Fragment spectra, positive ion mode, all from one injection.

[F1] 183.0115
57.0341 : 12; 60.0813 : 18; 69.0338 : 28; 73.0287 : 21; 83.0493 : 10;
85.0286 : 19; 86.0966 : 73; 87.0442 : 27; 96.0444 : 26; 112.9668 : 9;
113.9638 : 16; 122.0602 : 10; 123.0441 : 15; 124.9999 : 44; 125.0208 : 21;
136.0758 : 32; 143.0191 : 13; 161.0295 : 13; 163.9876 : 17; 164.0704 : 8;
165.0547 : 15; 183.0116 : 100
Fragments with one fitting formula: 85.0286 C4H5O2+, 69.0338 C4H5O+, 57.0341 C3H5O+. RT 16 s.

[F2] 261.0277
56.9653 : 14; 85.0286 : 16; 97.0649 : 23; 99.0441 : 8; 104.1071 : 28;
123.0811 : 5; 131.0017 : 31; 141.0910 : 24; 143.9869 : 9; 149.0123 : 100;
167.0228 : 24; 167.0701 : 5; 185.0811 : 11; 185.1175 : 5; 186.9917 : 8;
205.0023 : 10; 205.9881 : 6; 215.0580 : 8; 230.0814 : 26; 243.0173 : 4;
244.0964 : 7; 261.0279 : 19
Fragments with one fitting formula: 85.0286 C4H5O2+. RT 28 s.

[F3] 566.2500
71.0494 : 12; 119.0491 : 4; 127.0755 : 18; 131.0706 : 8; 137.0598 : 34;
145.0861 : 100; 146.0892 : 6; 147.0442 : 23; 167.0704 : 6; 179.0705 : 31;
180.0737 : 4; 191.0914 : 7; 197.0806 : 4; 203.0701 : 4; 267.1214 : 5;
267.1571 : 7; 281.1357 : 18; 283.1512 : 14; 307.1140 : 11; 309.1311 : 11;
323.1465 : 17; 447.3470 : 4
Fragments with one fitting formula: 131.0706 C6H11O3+, 127.0755 C7H11O2+, 71.0494 C4H7O+. RT 117 s.

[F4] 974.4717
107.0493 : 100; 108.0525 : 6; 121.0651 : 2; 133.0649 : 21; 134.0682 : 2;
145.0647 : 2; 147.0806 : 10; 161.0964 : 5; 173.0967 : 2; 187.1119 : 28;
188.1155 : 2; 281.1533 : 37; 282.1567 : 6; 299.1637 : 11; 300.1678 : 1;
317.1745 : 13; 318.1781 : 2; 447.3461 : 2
Ion C50H72NO18+, likely [2M+NH4]+ of C25H34O9; structure open. Another ion of the same compound would help confirm this. Confidence 0.83. RT 140 s.

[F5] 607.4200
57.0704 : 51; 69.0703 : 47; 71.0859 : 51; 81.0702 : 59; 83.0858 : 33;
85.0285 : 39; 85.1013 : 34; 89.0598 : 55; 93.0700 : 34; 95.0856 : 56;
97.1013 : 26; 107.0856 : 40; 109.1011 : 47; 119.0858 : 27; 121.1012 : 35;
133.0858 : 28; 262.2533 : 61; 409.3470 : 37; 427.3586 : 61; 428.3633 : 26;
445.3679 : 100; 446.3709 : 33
Losses from the precursor: C6H10O5 to 445.3679, C6H12O6 to 427.3586. Main product ions: 445.3679 C29H49O3+, 427.3586 C29H47O2+. Tentative composition C35H59O8+. Confidence 0.79. RT 294 s.

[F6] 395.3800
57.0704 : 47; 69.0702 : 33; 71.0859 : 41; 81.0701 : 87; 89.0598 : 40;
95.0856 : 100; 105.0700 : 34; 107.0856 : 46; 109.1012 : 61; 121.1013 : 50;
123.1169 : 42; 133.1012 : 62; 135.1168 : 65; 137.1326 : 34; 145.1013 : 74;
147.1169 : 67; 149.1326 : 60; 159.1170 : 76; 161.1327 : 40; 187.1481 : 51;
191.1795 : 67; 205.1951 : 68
Fragments with one fitting formula: 159.1170 C12H15+, 147.1169 C11H15+, 145.1013 C11H13+, 95.0856 C7H11+, 81.0701 C6H9+. RT 303 s.

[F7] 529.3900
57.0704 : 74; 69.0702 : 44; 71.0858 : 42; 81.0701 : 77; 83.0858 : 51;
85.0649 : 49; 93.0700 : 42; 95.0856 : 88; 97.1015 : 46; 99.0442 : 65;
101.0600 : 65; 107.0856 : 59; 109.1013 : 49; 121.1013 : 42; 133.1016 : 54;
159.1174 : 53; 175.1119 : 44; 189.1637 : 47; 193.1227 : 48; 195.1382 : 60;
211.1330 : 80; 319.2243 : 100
Fragments with one fitting formula: 101.0600 C5H9O2+, 99.0442 C5H7O2+, 95.0856 C7H11+, 81.0701 C6H9+, 57.0704 C4H9+. RT 304 s.

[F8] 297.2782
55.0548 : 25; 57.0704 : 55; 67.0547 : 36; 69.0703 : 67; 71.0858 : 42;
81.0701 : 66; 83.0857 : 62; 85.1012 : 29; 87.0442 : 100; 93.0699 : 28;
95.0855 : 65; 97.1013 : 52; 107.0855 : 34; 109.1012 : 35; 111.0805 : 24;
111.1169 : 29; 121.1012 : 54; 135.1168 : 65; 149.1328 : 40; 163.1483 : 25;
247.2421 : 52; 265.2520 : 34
Losses from the precursor: CH4O to 265.2520. Main product ions: 95.0855 C7H11+, 87.0442 C4H7O2+, 81.0701 C6H9+, 69.0703 C5H9+. A weak lead: FA 18:1 methyl ester, C19H36O2, [M+H]+. Confidence 0.63. RT 319 s.

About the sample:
Organism: Homo sapiens
MS platform: Q Exactive
This injection: time: day 1; material: feces; method: C18 reverse phase, positive ESI, Q Exactive; extract: ethanol-water (9:1)
